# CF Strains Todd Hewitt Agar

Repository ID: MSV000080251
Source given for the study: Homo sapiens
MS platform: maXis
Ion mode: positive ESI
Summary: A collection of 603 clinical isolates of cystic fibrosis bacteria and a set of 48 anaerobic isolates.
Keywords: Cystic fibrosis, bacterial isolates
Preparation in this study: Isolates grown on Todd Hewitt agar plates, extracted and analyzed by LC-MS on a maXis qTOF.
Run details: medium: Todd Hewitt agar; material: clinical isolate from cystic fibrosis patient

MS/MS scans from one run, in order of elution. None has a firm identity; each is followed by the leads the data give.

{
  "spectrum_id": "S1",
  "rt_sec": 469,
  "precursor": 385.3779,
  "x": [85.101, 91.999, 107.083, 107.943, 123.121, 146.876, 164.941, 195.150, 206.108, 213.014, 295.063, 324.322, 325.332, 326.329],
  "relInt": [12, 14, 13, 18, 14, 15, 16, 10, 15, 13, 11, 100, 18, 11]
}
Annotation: Best ion formula, uncertain: C23H49N2O2+. This scan alone may not settle the call. Much of the strong signal is not assigned to this ion.

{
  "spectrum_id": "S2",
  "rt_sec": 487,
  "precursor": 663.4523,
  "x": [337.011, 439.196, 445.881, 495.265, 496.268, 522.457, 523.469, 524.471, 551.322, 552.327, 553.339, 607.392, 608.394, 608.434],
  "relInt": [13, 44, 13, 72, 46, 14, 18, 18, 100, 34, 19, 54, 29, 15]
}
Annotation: Tentatively Tris(2,4-di-tert-butylphenyl)phosphate, CC(C)(C)c1ccc(OP(=O)(Oc2ccc(C(C)(C)C)cc2C(C)(C)C)Oc2ccc(C(C)(C)C)cc2C(C)(C)C)c(C(C)(C)C)c1 or a related isomer (C42H63O4P, [M+H]+). Class: Organic phosphoric acids and derivatives. Confidence 0.65.
Peak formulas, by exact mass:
  607.392: C38H56O4P+ (C4H8 lost)
  553.339: C34H50O4P+ (C8H14 lost)
  551.322: C34H48O4P+ (C8H16 lost)
  495.265: C30H40O4P+ (C12H24 lost)
Candidates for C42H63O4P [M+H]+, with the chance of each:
  Tris(2,4-di-tert-butylphenyl)phosphate, CC(C)(C)c1ccc(OP(=O)(Oc2ccc(C(C)(C)C)cc2C(C)(C)C)Oc2ccc(C(C)(C)C)cc2C(C)(C)C)c(C(C)(C)C)c1: 0.43
  tris(2,6-ditert-butylphenyl) phosphate, CC(C)(C)c1cccc(C(C)(C)C)c1OP(=O)(Oc1c(C(C)(C)C)cccc1C(C)(C)C)Oc1c(C(C)(C)C)cccc1C(C)(C)C: 0.06
  other: 0.51

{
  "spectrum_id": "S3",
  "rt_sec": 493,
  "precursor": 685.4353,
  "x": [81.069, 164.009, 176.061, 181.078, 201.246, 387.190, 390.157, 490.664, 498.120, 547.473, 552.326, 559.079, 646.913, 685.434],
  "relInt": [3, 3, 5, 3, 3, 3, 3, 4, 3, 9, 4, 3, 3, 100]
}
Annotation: Ion formula C42H63NaO4P+; adduct and structure open. This ion alone may not settle the call.

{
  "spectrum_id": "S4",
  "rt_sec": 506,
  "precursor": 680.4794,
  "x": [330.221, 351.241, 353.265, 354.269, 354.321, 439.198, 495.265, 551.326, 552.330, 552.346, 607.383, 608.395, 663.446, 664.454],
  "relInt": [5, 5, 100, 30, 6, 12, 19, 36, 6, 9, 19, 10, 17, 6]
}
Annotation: Best ion formula, uncertain: C42H67NO4P+.

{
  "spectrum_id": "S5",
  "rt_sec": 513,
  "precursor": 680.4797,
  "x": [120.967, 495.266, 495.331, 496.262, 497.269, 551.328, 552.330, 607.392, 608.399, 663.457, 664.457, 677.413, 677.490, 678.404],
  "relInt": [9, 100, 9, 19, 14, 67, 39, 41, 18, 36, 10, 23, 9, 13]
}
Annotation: [M+NH4]+ of C42H63O4P, probably Tris(2,4-di-tert-butylphenyl)phosphate, CC(C)(C)c1ccc(OP(=O)(Oc2ccc(C(C)(C)C)cc2C(C)(C)C)Oc2ccc(C(C)(C)C)cc2C(C)(C)C)c(C(C)(C)C)c1. Class: Organic phosphoric acids and derivatives. Confidence 0.75.
Peak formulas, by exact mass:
  607.392: C38H56O4P+ (C4H11N lost)
  551.328: C34H48O4P+ (C8H19N lost)
  496.262: C29H39NO4P+ (C13H28 lost)
  495.266: C30H40O4P+ (C12H27N lost)
Candidates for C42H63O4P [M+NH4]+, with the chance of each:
  Tris(2,4-di-tert-butylphenyl)phosphate, CC(C)(C)c1ccc(OP(=O)(Oc2ccc(C(C)(C)C)cc2C(C)(C)C)Oc2ccc(C(C)(C)C)cc2C(C)(C)C)c(C(C)(C)C)c1: 0.75
  other: 0.25

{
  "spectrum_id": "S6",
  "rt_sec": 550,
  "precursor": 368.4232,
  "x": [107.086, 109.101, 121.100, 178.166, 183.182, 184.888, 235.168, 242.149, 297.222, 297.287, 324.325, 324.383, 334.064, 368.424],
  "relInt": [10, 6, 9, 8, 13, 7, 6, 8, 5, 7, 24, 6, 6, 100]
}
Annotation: Best ion formula, uncertain: C25H54N+. This scan alone may not settle the call.

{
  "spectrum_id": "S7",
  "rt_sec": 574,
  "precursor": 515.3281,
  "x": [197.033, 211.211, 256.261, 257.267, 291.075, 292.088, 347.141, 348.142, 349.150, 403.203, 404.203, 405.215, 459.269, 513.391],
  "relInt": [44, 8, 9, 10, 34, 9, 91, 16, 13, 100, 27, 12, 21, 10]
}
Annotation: Best ion formula, uncertain: C31H48O4P+. This scan alone may not settle the call. Confidence 0.74.
Peak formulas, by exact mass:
  405.215: C23H34O4P+ (C8H14 lost)
  403.203: C23H32O4P+ (C8H16 lost)
  347.141: C19H24O4P+ (C12H24 lost)
  291.075: C15H16O4P+

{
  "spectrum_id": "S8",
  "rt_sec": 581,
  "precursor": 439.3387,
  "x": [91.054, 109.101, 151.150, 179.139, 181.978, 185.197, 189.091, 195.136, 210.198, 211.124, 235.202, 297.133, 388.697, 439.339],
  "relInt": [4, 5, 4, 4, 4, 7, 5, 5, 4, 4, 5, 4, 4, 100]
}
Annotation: Best ion formula, uncertain: C24H48NaO5+. This ion alone may not settle the call.

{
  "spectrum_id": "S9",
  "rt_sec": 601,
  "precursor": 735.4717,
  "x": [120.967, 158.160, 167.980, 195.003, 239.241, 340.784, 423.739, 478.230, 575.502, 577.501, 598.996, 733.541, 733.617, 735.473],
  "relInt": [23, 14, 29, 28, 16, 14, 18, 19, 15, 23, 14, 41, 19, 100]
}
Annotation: Best ion formula, uncertain: C40H73KO7P+. This ion alone may not settle the call.

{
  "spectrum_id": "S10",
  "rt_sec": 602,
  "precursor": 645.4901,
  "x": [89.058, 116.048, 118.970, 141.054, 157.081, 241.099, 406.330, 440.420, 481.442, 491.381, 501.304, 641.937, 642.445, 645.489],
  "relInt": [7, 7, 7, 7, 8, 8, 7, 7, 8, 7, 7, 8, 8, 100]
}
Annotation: Best ion formula, uncertain: C34H70NaO9+. This ion alone may not settle the call.

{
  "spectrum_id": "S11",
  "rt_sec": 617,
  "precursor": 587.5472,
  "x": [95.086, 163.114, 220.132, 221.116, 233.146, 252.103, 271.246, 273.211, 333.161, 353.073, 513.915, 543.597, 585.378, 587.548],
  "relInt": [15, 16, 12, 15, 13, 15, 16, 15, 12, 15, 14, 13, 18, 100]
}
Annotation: Best ion formula, uncertain: C36H72N2NaO2+. This ion alone may not settle the call. Much of the strong signal is not assigned to this ion.

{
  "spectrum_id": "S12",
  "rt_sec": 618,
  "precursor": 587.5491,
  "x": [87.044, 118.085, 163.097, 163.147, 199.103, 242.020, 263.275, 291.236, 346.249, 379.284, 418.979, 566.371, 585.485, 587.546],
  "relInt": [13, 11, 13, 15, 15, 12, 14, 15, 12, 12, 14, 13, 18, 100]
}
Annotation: Best ion formula, uncertain: C36H72N2NaO2+. This ion alone may not settle the call.

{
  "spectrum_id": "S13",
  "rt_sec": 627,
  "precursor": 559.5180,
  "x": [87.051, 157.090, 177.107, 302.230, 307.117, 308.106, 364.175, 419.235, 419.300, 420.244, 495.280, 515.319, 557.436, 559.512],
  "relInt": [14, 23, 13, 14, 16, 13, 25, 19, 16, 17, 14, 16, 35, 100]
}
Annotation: Best ion formula, uncertain: C34H68N2NaO2+. This ion alone may not settle the call. Much of the strong signal is not assigned to this ion.

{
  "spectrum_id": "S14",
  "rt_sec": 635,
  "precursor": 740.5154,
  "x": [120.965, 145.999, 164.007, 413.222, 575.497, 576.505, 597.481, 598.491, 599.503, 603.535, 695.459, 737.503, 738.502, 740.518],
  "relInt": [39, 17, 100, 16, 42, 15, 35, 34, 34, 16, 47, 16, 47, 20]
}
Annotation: Best ion formula, uncertain: C41H75NO8P+. This scan alone may not settle the call. Confidence 0.73.
Peak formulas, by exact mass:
  740.518: C41H75NO8P+ (precursor)
  695.459: C39H68O8P+ (C2H7N lost)
  603.535: C39H71O4+ (C2H4NO4P lost)
  599.503: C39H67O4+ (C2H8NO4P lost)
  598.491: C35H69NO4P+ (C6H6O4 lost)
  145.999: C4H5NO3P+

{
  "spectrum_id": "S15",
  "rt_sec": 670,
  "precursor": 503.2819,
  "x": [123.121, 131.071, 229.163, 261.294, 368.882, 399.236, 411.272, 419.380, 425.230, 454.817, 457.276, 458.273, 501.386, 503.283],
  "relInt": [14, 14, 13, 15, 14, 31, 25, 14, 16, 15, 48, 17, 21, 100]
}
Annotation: Neutral losses: CH2O2 to 457.276.

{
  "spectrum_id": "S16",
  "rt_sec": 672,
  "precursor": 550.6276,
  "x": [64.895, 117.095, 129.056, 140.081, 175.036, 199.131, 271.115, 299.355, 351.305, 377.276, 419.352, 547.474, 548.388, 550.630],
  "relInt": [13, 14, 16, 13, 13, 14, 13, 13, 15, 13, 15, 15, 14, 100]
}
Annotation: Best ion formula, uncertain: C38H80N+. Much of the strong signal is not assigned to this ion.

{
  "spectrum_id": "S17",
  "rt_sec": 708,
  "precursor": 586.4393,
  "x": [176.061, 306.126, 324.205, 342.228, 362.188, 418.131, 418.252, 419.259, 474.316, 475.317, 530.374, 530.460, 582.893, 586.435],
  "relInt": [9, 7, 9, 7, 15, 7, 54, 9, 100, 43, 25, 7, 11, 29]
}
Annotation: Best ion formula, uncertain: C38H56N3O2+. This scan alone may not settle the call.

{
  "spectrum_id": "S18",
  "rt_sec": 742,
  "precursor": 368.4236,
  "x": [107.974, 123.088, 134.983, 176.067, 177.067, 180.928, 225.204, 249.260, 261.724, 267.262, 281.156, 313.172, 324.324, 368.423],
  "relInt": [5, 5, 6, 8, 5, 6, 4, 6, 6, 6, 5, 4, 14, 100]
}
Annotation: Best ion formula, uncertain: C25H54N+. This scan alone may not settle the call.

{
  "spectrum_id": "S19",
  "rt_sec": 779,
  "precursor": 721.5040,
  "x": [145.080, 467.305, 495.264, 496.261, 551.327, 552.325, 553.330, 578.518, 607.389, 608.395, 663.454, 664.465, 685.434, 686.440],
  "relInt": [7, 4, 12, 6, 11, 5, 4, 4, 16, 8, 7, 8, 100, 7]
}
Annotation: Best ion formula, uncertain: C44H70N2O4P+. This ion alone may not settle the call. Much of the strong signal is not assigned to this ion.
